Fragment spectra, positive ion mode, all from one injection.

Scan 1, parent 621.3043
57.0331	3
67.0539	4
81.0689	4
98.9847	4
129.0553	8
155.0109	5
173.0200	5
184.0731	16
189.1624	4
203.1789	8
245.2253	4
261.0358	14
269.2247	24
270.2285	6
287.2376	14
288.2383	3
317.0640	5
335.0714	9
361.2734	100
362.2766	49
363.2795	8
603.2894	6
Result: Likely the lipid LPI 20:4 (C29H49O12P, [M+H]+). This scan alone may not settle the call. Eluted at 1.7 min.
Peak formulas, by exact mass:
- 98.9847: H4O4P+
- 129.0553: C6H9O3+
- 155.0109: C3H8O5P+
- 173.0200: C3H10O6P+
- 184.0731: C9H12O4+•
- 203.1789: C15H23+
- 261.0358: C6H14O9P+
- 269.2247: C20H29+
- 287.2376: C20H31O+
- 361.2734: C23H37O3+
- 603.2894: C29H48O11P+ (H2O lost)

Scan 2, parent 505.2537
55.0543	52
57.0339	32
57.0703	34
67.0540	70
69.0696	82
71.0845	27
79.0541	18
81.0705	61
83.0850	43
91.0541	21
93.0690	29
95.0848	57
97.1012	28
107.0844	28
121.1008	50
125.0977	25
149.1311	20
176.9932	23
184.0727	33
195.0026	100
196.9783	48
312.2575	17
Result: Small ions: 121.1008 C9H13+, 97.1012 C7H13+, 95.0848 C7H11+, 93.0690 C7H9+, 91.0541 C7H7+, 83.0850 C6H11+, 81.0705 C6H9+, 79.0541 C6H7+, 69.0696 C5H9+, 67.0540 C5H7+, 57.0703 C4H9+, 57.0339 C3H5O+, 55.0543 C4H7+. Often a marker: 91.0541 (benzyl or tropylium); isomers are possible. Ranked ion formulas (unconfirmed): C22H43NaO9P+ (84% of fragment height). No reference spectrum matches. Eluted at 2.0 min.

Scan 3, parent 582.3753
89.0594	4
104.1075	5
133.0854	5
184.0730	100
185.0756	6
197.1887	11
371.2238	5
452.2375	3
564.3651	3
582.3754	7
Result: Best ion formula, uncertain: C28H57NO9P+. Eluted at 1.3 min.
Peak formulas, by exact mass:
- 89.0594: C4H9O2+
- 104.1075: C5H14NO+
- 133.0854: C6H13O3+
- 184.0730: C5H15NO4P+
- 582.3754: precursor

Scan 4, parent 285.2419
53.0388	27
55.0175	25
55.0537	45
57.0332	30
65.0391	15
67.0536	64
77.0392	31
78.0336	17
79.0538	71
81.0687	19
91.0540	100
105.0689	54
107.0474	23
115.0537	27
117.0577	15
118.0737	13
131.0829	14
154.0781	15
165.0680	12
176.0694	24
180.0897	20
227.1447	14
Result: Best ion formula, uncertain: C17H33O3+. Eluted at 1.5 min.
Ranked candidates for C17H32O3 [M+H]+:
- Avocadyne, C#CCCCCCCCCCCCC(O)CC(O)CO (15%)
- Heptadeca-5,16-diene-1,2,4-triol, C=CCCCCCCCCCC=CC(O)CC(O)CO (5%)
- other (80%)
Peak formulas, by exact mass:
- 53.0388: C4H5+
- 55.0175: C3H3O+
- 55.0537: C4H7+
- 57.0332: C3H5O+
- 65.0391: C5H5+
- 67.0536: C5H7+
- 77.0392: C6H5+
- 79.0538: C6H7+
- 91.0540: C7H7+ (C10H26O3 lost)
- 105.0689: C8H9+ (C9H24O3 lost)

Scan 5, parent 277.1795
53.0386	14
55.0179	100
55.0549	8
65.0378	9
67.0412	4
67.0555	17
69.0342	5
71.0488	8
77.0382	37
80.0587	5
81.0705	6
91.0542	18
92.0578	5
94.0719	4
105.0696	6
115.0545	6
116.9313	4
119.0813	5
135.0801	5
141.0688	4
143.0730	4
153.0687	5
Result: Likely formula C17H24O3 ([M+H]+, ion C17H25O3+). Eluted at 1.9 min.
Peak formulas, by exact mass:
- 53.0386: C4H5+
- 55.0179: C3H3O+
- 55.0549: C4H7+
- 65.0378: C5H5+
- 69.0342: C4H5O+
- 71.0488: C4H7O+
- 77.0382: C6H5+
- 81.0705: C6H9+ (C11H16O3 lost)
- 91.0542: C7H7+ (C10H18O3 lost)
- 105.0696: C8H9+ (C9H16O3 lost)
- 115.0545: C9H7+ (C8H18O3 lost)
- 135.0801: C9H11O+ (C8H14O2 lost)

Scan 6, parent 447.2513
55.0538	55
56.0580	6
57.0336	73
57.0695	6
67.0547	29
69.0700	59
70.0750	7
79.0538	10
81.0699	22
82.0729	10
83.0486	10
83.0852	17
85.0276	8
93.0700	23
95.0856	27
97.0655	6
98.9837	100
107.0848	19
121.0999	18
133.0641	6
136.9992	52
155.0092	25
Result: Tentatively the lipid LPG 16:1 (C22H43O9P, [M+H-2H2O]+). Eluted at 1.9 min.
Peak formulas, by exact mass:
- 55.0538: C4H7+
- 57.0336: C3H5O+
- 57.0695: C4H9+
- 67.0547: C5H7+
- 69.0700: C5H9+
- 79.0538: C6H7+
- 81.0699: C6H9+
- 83.0486: C5H7O+
- 83.0852: C6H11+
- 85.0276: C4H5O2+
- 93.0700: C7H9+
- 95.0856: C7H11+
- 97.0655: C6H9O+
- 98.9837: H4O4P+
- 107.0848: C8H11+
- 133.0641: C9H9O+
- 136.9992: C3H6O4P+

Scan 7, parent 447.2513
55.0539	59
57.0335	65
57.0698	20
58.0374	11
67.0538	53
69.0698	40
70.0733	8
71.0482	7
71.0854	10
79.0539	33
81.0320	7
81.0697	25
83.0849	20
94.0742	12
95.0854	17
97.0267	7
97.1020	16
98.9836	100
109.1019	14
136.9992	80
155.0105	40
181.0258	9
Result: Tentatively the lipid LPG 16:1 (C22H43O9P, [M+H-2H2O]+). Eluted at 1.9 min.
Peak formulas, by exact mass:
- 55.0539: C4H7+
- 57.0335: C3H5O+
- 57.0698: C4H9+
- 67.0538: C5H7+
- 69.0698: C5H9+
- 71.0482: C4H7O+
- 71.0854: C5H11+
- 79.0539: C6H7+
- 81.0697: C6H9+
- 83.0849: C6H11+
- 95.0854: C7H11+
- 97.1020: C7H13+
- 98.9836: H4O4P+
- 109.1019: C8H13+
- 136.9992: C3H6O4P+
- 155.0105: C3H8O5P+
- 181.0258: C5H10O5P+

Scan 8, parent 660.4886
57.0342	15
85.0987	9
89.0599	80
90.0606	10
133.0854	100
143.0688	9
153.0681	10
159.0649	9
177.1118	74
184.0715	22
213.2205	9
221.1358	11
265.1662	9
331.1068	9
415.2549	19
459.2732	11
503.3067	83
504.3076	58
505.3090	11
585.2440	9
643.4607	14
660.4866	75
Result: Best ion formula, uncertain: C32H70NO12+. Eluted at 2.1 min.
Ranked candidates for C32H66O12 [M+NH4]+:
- CCCCCCCCCCOCCOCCOCCOCCOCCOCCOCCOCCOCCOCCOCCO (15%)
- other (85%)
Peak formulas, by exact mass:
- 57.0342: C3H5O+
- 89.0599: C4H9O2+
- 133.0854: C6H13O3+
- 159.0649: C7H11O4+
- 177.1118: C8H17O4+
- 213.2205: C14H29O+
- 415.2549: C18H39O10+
- 503.3067: C22H47O12+ (C10H23N lost)
- 643.4607: C32H67O12+ (NH3 lost)
- 660.4866: precursor

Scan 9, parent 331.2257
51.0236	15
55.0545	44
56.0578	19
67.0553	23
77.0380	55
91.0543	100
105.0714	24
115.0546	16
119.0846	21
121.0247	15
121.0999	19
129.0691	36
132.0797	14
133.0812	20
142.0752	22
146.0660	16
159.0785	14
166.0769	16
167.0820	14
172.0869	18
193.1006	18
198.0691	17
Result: Best ion formula, uncertain: C21H31O3+. This spectrum alone may not be enough to confirm it. Eluted at 1.8 min.

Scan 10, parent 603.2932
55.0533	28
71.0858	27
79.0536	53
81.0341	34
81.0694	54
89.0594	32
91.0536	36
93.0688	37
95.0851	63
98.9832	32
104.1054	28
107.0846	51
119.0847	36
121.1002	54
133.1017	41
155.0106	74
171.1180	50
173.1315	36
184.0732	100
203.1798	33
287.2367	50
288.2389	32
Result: Small ions: 133.1017 C10H13+, 121.1002 C9H13+, 119.0847 C9H11+, 107.0846 C8H11+, 95.0851 C7H11+, 91.0536 C7H7+, 89.0594 C4H9O2+, 81.0694 C6H9+, 81.0341 C5H5O+, 79.0536 C6H7+, 71.0858 C5H11+, 55.0533 C4H7+. Often a marker: 91.0536 (benzyl or tropylium), 89.0594 (polyethylene glycol unit); isomers are possible. No formula scored well. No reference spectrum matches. Eluted at 2.0 min.

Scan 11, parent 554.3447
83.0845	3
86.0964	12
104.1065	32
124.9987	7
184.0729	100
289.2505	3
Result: Tentatively the lipid PC 18:0;O (C26H52NO9P, [M+H]+). Eluted at 1.0 min.
Peak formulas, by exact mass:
- 86.0964: C5H12N+
- 104.1065: C5H14NO+
- 184.0729: C5H15NO4P+

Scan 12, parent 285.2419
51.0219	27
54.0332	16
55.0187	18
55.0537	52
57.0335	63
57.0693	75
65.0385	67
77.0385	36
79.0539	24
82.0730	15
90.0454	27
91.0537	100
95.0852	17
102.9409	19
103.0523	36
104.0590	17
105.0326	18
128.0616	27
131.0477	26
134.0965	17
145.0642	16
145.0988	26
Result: Best ion formula, uncertain: C17H33O3+. Eluted at 1.5 min.
Peak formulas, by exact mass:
- 51.0219: C4H3+
- 55.0187: C3H3O+
- 55.0537: C4H7+
- 57.0335: C3H5O+
- 57.0693: C4H9+
- 65.0385: C5H5+
- 77.0385: C6H5+
- 79.0539: C6H7+
- 90.0454: C7H6+•
- 91.0537: C7H7+ (C10H26O3 lost)
- 95.0852: C7H11+ (C10H22O3 lost)

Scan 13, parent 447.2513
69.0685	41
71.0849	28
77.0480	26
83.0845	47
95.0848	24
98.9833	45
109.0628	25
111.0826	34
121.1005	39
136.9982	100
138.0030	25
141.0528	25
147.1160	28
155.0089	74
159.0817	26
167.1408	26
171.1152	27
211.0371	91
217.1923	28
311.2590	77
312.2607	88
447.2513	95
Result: Small ions: 147.1160 C11H15+, 121.1005 C9H13+, 95.0848 C7H11+, 71.0849 C5H11+. No formula scored well. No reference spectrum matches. Eluted at 2.0 min.

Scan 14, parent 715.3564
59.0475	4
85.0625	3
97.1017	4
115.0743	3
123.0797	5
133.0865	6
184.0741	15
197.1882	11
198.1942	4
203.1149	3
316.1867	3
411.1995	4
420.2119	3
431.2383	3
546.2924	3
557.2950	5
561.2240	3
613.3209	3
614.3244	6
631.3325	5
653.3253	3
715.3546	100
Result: Small ions: 133.0865 C6H13O3+, 97.1017 C7H13+. Often a marker: 133.0865 (polyethylene glycol unit); isomers are possible. No formula scored well. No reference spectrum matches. Eluted at 1.4 min.

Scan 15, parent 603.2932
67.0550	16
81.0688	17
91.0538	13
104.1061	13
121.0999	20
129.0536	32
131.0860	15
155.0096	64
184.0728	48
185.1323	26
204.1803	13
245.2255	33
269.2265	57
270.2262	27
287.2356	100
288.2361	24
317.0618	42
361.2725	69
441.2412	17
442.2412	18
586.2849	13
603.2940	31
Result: Neutral losses: C6H10O5 to 441.2412. Small ions: 131.0860 C10H11+, 104.1061 C5H14NO+, 91.0538 C7H7+, 67.0550 C5H7+. No formula scored well. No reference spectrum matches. Eluted at 1.7 min.

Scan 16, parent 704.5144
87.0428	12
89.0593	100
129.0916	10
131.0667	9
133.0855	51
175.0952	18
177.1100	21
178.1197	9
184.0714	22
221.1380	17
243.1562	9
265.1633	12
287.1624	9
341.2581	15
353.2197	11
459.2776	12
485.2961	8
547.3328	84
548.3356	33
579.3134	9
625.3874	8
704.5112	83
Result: Best ion formula, uncertain: C34H74NO13+. Eluted at 2.1 min.
Ranked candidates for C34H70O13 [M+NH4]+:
- CCCCCCCCCCOCCOCCOCCOCCOCCOCCOCCOCCOCCOCCOCCOCCO (13%)
- other (87%)
Peak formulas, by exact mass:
- 89.0593: C4H9O2+
- 129.0916: C7H13O2+
- 133.0855: C6H13O3+
- 221.1380: C10H21O5+
- 265.1633: C12H25O6+
- 287.1624: C18H23O3+
- 353.2197: C19H31NO5+•
- 459.2776: C20H43O11+
- 547.3328: C24H51O13+ (C10H23N lost)
- 704.5112: precursor

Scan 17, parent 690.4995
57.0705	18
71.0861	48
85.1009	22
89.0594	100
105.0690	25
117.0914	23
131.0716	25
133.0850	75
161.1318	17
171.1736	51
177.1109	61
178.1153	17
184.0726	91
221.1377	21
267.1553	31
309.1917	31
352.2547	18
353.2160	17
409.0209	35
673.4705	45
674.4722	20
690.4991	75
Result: Neutral losses: NH3 to 673.4705. Small ions: 161.1318 C12H17+, 117.0914 C6H13O2+, 105.0690 C8H9+, 89.0594 C4H9O2+, 85.1009 C6H13+, 71.0861 C5H11+, 57.0705 C4H9+. Often a marker: 89.0594 (polyethylene glycol unit); isomers are possible. No formula scored well. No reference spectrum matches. Eluted at 1.6 min.

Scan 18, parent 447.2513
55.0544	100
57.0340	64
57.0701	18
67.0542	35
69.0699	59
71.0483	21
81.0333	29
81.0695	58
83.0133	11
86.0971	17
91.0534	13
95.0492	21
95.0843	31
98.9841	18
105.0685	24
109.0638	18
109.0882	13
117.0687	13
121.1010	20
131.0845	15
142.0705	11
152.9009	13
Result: Small ions: 121.1010 C9H13+, 95.0492 C6H7O+, 91.0534 C7H7+, 86.0971 C5H12N+, 83.0133 C4H3O2+, 81.0695 C6H9+, 69.0699 C5H9+, 67.0542 C5H7+, 57.0701 C4H9+, 57.0340 C3H5O+, 55.0544 C4H7+. Often a marker: 86.0971 (leucine or isoleucine immonium); isomers are possible. No formula scored well. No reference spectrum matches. Eluted at 2.0 min.

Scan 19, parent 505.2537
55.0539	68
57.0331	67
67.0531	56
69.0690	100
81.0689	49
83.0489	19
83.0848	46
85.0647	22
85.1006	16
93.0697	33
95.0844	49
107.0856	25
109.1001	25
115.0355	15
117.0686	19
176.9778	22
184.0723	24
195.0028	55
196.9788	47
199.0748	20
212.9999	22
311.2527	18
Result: Small ions: 107.0856 C8H11+, 93.0697 C7H9+, 85.1006 C6H13+, 83.0848 C6H11+, 81.0689 C6H9+, 69.0690 C5H9+, 57.0331 C3H5O+, 55.0539 C4H7+. No formula scored well. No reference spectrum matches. Eluted at 2.0 min.

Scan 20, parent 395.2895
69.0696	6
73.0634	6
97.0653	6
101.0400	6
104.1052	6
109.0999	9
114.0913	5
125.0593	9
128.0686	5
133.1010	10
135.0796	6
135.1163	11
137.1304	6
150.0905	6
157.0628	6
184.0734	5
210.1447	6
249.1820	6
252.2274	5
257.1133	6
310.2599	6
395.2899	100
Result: Small ions: 135.1163 C10H15+, 133.1010 C10H13+, 114.0913 C6H12NO+, 97.0653 C6H9O+, 69.0696 C5H9+. No formula scored well. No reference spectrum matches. Eluted at 1.8 min.

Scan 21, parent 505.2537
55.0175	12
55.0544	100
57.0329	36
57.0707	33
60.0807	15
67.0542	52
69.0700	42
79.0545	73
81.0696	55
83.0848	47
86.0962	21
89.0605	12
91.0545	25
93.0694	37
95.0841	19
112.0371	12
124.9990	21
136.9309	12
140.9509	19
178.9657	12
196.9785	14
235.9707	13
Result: Small ions: 93.0694 C7H9+, 91.0545 C7H7+, 89.0605 C4H9O2+, 86.0962 C5H12N+, 83.0848 C6H11+, 81.0696 C6H9+, 79.0545 C6H7+, 69.0700 C5H9+, 67.0542 C5H7+, 60.0807 C3H10N+, 57.0707 C4H9+, 57.0329 C3H5O+, 55.0544 C4H7+, 55.0175 C3H3O+. Often a marker: 91.0545 (benzyl or tropylium); isomers are possible. Ranked ion formulas (unconfirmed): C26H37N2O8+ (82% of fragment height). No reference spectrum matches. Eluted at 2.1 min.

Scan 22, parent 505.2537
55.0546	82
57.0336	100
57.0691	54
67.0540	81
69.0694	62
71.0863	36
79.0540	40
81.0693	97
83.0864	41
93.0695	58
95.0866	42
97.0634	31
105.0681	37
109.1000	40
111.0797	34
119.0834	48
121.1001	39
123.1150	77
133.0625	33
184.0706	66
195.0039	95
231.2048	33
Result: Small ions: 93.0695 C7H9+, 81.0693 C6H9+, 79.0540 C6H7+, 71.0863 C5H11+, 69.0694 C5H9+, 67.0540 C5H7+, 57.0691 C4H9+, 57.0336 C3H5O+, 55.0546 C4H7+. No formula scored well. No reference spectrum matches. Eluted at 2.1 min.

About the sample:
Sample origin: Tunicata
MS platform: 6545 Q-TOF LC/MS
Preparation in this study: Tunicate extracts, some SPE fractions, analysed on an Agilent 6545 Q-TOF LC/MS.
Method: Agilent 6545 Q-TOF LC/MS
Material: tunicate
Title: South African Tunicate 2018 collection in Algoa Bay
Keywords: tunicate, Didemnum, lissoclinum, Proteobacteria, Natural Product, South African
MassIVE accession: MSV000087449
